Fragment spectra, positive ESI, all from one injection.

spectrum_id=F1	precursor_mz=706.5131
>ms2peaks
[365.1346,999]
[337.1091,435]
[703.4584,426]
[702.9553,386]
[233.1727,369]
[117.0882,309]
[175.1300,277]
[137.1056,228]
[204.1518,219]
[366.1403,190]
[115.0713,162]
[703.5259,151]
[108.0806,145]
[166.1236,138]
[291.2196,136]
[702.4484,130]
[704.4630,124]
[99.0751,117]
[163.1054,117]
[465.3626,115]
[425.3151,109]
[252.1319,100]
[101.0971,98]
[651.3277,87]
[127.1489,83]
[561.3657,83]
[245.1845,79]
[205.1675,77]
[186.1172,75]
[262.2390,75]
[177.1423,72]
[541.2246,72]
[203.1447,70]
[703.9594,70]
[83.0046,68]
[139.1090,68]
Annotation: Ion formula probably C41H73NO6P+. This ion alone may not settle the call. RT 5.9 min.

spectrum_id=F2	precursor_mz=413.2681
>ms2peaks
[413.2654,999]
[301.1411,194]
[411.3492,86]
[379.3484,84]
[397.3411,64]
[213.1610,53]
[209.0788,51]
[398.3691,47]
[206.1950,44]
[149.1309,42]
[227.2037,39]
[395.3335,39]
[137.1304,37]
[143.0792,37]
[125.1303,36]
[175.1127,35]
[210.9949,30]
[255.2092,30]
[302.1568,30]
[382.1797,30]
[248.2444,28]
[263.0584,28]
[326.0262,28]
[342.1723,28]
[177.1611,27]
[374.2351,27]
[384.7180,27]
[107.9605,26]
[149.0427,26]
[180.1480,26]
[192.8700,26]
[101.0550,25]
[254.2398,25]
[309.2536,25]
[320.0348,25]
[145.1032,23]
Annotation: Ion formula probably C24H38NaO4+. This scan alone may not settle the call. RT 5.9 min.

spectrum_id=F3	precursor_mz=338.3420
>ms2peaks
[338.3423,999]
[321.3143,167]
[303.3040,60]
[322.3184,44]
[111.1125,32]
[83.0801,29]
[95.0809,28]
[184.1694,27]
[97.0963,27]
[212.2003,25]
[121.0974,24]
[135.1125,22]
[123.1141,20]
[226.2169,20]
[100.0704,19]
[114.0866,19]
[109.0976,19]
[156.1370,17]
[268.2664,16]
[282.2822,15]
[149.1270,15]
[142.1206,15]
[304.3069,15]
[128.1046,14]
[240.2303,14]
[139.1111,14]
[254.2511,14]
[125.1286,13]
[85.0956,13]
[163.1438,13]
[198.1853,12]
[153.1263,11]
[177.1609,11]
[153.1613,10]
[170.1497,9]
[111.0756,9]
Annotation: Tentatively the lipid FA 22:1 amide (C22H43NO, [M+H]+). This scan alone may not settle the call. RT 5.9 min.
Peaks:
  338.3423 C22H44NO+ (precursor)
  321.3143 C22H41O+ loss of NH3
  303.3040 C22H39+ loss of H2O + NH3
  240.2303 C15H30NO+ loss of C7H14
  226.2169 C14H28NO+
  212.2003 C13H26NO+
  198.1853 C12H24NO+
  184.1694 C11H22NO+
  156.1370 C9H18NO+
  153.1263 C10H17O+
  142.1206 C8H16NO+
  139.1111 C9H15O+

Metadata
Organism: Homo sapiens
Instrument: maXis
Run details: clinical group: healthy; material: skin
Dataset: DrugMetabolism
Tags: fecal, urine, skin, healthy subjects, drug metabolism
